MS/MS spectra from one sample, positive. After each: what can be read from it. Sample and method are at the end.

MsmsSpectrum(title=1, precursorMz=517.3482, productMz=np.array([105.0663,107.0833,145.0980,147.1079,175.1476,185.1273,189.1647,197.1298,201.1582,215.1777,229.1982,253.1921,255.2146,271.1954,379.3380,381.3102,397.3536,399.3210,455.3475,456.2672,456.3493,457.3113,473.3637,474.3329,499.3324,500.3452,515.3412,517.3513]), rel=np.array([4,5,4,6,6,4,4,5,5,6,4,7,6,6,4,4,4,7,100,5,44,4,10,6,9,5,7,56]), ann=["","","","","C13H19+","","C14H21+","","","","","","","","","C25H42NaO+","","C25H44NaO2+","C28H48NaO3+","","","","C28H50NaO4+","","","","","C29H50NaO6+ precursor"])
ID: Ion formula probably C29H50NaO6+. Likely class: Steroids and steroid derivatives. Confidence 0.57. tR 336 s.

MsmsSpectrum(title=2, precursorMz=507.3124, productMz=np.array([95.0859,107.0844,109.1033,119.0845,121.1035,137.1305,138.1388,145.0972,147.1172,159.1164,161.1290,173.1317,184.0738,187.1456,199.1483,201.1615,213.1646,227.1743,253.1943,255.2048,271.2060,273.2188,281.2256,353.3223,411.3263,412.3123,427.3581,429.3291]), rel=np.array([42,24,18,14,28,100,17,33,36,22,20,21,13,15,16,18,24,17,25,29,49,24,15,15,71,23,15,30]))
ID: Losses from the precursor: SO3 to 427.3581. Low-mass fragments fit 147.1172 C11H15+, 95.0859 C7H11+. No confident formula. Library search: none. tR 351 s.

MsmsSpectrum(title=3, precursorMz=387.2880, productMz=np.array([107.0851,115.0780,119.0849,133.0999,135.1160,145.1007,147.1175,157.0993,159.1169,161.1343,169.1003,171.1169,173.1321,185.1297,187.1469,189.1628,199.1509,201.1644,211.1472,213.1653,215.1789,225.1618,227.1412,227.1807,229.1575,231.1750,261.1838,369.2770]), rel=np.array([42,27,30,62,49,58,72,32,67,33,30,27,31,58,75,27,74,53,100,92,31,34,31,71,55,40,36,92]), ann=["C8H11+","","C9H11+","C10H13+","C10H15+","C11H13+","C11H15+","","C12H15+","","C13H13+","C13H15+","C13H17+","","C14H19+","C14H21+","","C15H21+","C16H19+","C16H21+","C16H23+","C17H21+","C16H19O+","C17H23+","C16H21O+","C16H23O+","C17H25O2+","C25H37O2+"])
ID: The ion is C25H39O3+. Likely class: Steroids and steroid derivatives. This scan alone may not settle the call. Confidence 0.98. tR 337 s.

MsmsSpectrum(title=4, precursorMz=413.3403, productMz=np.array([107.0854,109.1014,119.0839,121.1020,133.0978,135.1151,139.1108,145.1028,147.1167,159.1144,161.1307,173.1329,175.1459,185.1342,187.1480,189.1641,199.1468,201.1621,213.1649,215.1779,229.1944,253.1919,255.2071,271.2022,283.2390,299.2362,299.2704,395.3290]), rel=np.array([100,46,50,49,61,48,72,94,85,61,74,85,50,38,74,35,51,82,39,70,41,40,60,58,47,48,34,43]), ann=["C8H11+","C8H13+","C9H11+","C9H13+","","C10H15+","C9H15O+","","C11H15+","","C12H17+","C13H17+","","","C14H19+","C14H21+","C15H19+","C15H21+","C16H21+","C16H23+","C17H25+","","","","C21H31+","C21H31O+","C22H35+","C28H43O+"])
ID: Ion formula probably C28H45O2+. Likely class: Steroids and steroid derivatives. Confidence 0.62. tR 357 s.

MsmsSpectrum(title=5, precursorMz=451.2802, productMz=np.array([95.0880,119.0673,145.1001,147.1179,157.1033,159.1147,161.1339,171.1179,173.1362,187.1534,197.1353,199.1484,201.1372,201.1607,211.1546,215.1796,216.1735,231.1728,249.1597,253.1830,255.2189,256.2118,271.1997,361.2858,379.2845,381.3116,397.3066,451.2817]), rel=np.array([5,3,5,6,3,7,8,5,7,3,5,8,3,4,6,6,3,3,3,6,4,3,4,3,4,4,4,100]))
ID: The ion is C27H40NaO4+. Another ion of the same compound would help confirm this. tR 338 s.

MsmsSpectrum(title=6, precursorMz=205.0849, productMz=np.array([111.0337,121.0278,149.0216,149.9967,150.0233,157.1511,159.0458,167.0285,184.9904,190.0545,192.9786,203.0664]), rel=np.array([2,25,100,3,10,3,2,3,2,2,2,4]), ann=["","C7H5O2+","C8H5O3+","","","","","","","","",""])
ID: The ion is C12H13O3+. This scan alone may not settle the call. Confidence 0.97. tR 380 s.

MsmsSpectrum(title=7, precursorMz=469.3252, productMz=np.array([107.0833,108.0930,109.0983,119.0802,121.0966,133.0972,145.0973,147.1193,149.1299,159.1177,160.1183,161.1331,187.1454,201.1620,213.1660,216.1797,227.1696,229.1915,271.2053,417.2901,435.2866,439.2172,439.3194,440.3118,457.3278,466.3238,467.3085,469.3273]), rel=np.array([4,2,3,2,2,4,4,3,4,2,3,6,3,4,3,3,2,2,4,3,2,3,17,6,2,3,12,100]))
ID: Low-mass fragments fit 161.1331 C12H17+, 119.0802 C4H11N2O2+. No confident formula. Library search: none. tR 367 s.

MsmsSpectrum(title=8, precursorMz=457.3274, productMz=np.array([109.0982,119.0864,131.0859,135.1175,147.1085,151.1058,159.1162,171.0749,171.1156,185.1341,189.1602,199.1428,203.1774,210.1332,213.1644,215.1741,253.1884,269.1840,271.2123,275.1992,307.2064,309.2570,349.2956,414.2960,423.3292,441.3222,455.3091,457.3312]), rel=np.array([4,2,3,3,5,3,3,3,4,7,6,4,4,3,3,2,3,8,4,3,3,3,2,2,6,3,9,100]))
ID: Ion formula probably C29H45O4+. This scan alone may not settle the call. tR 377 s.

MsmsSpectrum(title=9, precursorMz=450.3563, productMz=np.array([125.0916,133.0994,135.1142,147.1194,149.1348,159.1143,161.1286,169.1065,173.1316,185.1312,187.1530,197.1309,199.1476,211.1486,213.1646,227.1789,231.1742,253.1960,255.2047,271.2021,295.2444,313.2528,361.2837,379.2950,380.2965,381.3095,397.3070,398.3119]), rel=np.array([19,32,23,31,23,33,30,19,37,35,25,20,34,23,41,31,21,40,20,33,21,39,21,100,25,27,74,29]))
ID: Ion formula probably C27H48NO4+. Some main peaks are unassigned, so the spectrum may be mixed. tR 364 s.

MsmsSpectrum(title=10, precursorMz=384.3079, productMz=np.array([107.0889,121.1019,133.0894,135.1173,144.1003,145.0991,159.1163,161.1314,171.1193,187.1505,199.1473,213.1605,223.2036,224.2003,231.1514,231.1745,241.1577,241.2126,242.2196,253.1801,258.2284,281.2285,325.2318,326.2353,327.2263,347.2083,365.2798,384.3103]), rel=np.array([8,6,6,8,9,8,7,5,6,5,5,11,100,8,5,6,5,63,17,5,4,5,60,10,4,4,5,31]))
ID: Ion formula probably C22H42NO4+. Some main peaks are unassigned, so the spectrum may be mixed. tR 330 s.

MsmsSpectrum(title=11, precursorMz=865.6549, productMz=np.array([125.0962,147.1154,159.1159,161.1321,213.1629,231.1750,245.1892,251.1786,253.1939,255.2091,269.1901,271.2030,273.2200,285.2196,295.2395,297.2200,313.2518,361.2860,362.2896,379.2970,380.3000,381.3040,397.3076,398.3101,399.3151,415.3178,416.3201,417.3317]), rel=np.array([6,2,2,2,2,2,2,2,4,2,2,4,2,2,2,3,4,9,3,62,19,3,100,29,6,10,3,2]), ann=["C8H13O+","","","","","","","","C19H25+","","","","","","","","C22H33O+","C27H37+","","C27H39O+","","","C27H41O2+","","","C27H43O3+","",""])
ID: Ion formula probably C54H89O8+. Likely class: Steroids and steroid derivatives. Confidence 0.76. tR 361 s.

MsmsSpectrum(title=12, precursorMz=441.2995, productMz=np.array([105.0712,107.0832,109.1001,119.0850,133.0968,145.0983,147.1161,149.1329,159.1148,161.1310,171.1164,173.1320,175.1486,185.1325,187.1411,199.1503,201.1628,211.1445,213.1664,215.1792,241.1967,253.1961,255.2100,271.2048,282.2279,423.3242,424.3262,441.2953]), rel=np.array([22,41,33,24,28,75,71,28,38,62,23,50,29,30,51,37,41,33,47,38,25,61,73,33,22,55,30,100]), ann=["C8H9+","","C8H13+","C9H11+","","","C11H15+","C11H17+","","C12H17+","C13H15+","C13H17+","C13H19+","C14H17+","","","C15H21+","","","C16H23+","C18H25+","C19H25+","C19H27+","C19H27O+","","","","C28H41O4+ precursor"])
ID: Ion formula probably C28H41O4+. Confidence 0.59. tR 333 s.

MsmsSpectrum(title=13, precursorMz=417.3347, productMz=np.array([107.0859,109.0991,121.1015,125.0961,145.1024,147.1169,149.1340,157.1049,159.1157,161.1353,173.1282,187.1455,189.1636,199.1468,201.1618,211.1470,213.1623,215.1799,227.1811,251.1801,253.1988,255.2088,256.2134,271.2077,273.2268,381.3167,382.3124,399.3279]), rel=np.array([18,18,22,38,29,59,23,15,14,35,28,17,16,29,19,14,22,18,16,15,22,100,18,20,23,29,14,14]), ann=["C8H11+","","C9H13+","C8H13O+","C11H13+","C11H15+","","","C12H15+","","","","C14H21+","C15H19+","C15H21+","C16H19+","C16H21+","C16H23+","C17H23+","","","C19H27+","","C19H27O+","","C27H41O+","","C27H43O2+"])
ID: The ion is C27H45O3+. Likely class: Steroids and steroid derivatives. This scan alone may not settle the call. Confidence 0.96. tR 339 s.

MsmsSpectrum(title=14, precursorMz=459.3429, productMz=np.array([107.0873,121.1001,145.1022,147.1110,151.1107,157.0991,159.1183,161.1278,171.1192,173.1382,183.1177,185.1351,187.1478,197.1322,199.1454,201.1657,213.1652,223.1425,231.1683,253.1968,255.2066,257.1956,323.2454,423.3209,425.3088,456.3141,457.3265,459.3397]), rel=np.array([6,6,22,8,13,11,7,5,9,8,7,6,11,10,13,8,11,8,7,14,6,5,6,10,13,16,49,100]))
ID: Losses from the precursor: 2 H2O to 423.3209. Low-mass fragments fit 147.1110 C6H15N2O2+. No confident formula. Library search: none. tR 355 s.

MsmsSpectrum(title=15, precursorMz=304.2980, productMz=np.array([105.0731,110.0886,111.0427,111.0848,119.0850,133.1017,136.1177,147.1185,148.1194,152.1200,159.1104,160.0740,174.1310,175.1510,176.1499,189.1708,190.1615,190.1827,191.1730,200.1509,202.1700,212.2357,213.2387,214.1779,242.1875,283.2211,284.2509,304.2978]), rel=np.array([3,2,2,2,2,5,2,2,2,2,2,3,4,11,5,3,3,3,2,4,2,100,13,3,3,2,4,66]), ann=["","","","","","C10H13+","","","","","","","","","","","","","","","","C14H30N+","","","","","","C21H38N+ precursor"])
ID: Ion formula probably C21H38N+. Likely class: Benzene and substituted derivatives. Confidence 0.89. tR 336 s.

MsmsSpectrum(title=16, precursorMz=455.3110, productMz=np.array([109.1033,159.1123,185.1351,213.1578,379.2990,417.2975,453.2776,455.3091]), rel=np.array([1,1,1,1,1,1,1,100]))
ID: The ion is C27H44NaO4+. Another ion of the same compound would help confirm this. tR 361 s.

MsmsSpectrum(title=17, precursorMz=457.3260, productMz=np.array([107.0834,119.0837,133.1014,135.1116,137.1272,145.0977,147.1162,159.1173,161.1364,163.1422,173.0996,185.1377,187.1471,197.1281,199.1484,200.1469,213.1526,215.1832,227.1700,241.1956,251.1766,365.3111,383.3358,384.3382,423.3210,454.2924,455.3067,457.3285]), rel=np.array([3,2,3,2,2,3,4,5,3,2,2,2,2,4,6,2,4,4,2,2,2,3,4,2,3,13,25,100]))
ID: Ion formula probably C29H45O4+. This scan alone may not settle the call. tR 346 s.

MsmsSpectrum(title=18, precursorMz=495.3110, productMz=np.array([107.0838,109.1019,123.1155,133.1006,145.1008,147.1148,157.1011,159.1167,161.1305,171.1180,173.1322,187.1472,199.1480,201.1634,213.1641,215.1777,227.1799,231.1701,253.1922,255.2088,271.2021,369.2096,379.3347,380.3345,383.2242,397.3430,477.2991,495.3134]), rel=np.array([40,41,34,49,70,100,37,66,52,31,52,40,39,49,63,32,40,29,50,56,33,51,80,32,30,81,65,39]), ann=["C8H11+","C8H13+","C9H15+","C10H13+","C11H13+","","C12H13+","C12H15+","","C13H15+","C13H17+","C14H19+","C15H19+","C15H21+","C16H21+","C16H23+","C17H23+","","C19H25+","C19H27+","","C20H33O4S+","","","C21H35O4S+","C28H45O+","C28H45O4S+","C28H47O5S+ precursor"])
ID: Ion C28H47O5S+, likely [M+H-2H2O]+ of C28H50O7S; structure open. Likely class: Steroids and steroid derivatives. Confidence 0.70. tR 341 s.
Structure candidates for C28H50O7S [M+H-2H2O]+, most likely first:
CC(CCCCC(C)C1CCC2C3C(O)CC4CC(O)CCC4(C)C3CC(O)C12C)COS(=O)(=O)O (in silico) 0.06
CC(C)C(CCCC(C)C1CCC2C3C(O)CC4CC(O)CCC4(C)C3CC(O)C12C)OS(=O)(=O)O (in silico) 0.03
CC(CCC(C)C1CCC2C3C(O)CC4CC(O)CCC4(C)C3CC(O)C12C)C(C)COS(=O)(=O)O (in silico) 0.03
something else 0.88

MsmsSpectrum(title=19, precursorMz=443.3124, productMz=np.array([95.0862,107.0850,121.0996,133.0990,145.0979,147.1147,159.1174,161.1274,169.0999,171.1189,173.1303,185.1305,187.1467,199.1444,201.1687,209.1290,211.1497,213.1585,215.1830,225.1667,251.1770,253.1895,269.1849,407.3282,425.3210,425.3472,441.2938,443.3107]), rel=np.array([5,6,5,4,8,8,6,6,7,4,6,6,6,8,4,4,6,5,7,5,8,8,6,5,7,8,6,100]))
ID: Ion formula probably C28H43O4+. This scan alone may not settle the call. tR 344 s.

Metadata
Source given for the study: animalia
Instrument: maXis
Preparation in this study: Bile extracts, positive mode LC-MS/MS on a Bruker maXis instrument.
This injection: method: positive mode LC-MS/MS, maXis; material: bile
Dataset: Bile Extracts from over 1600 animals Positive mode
Keywords: Bile Acids, Animals, Bile Salts
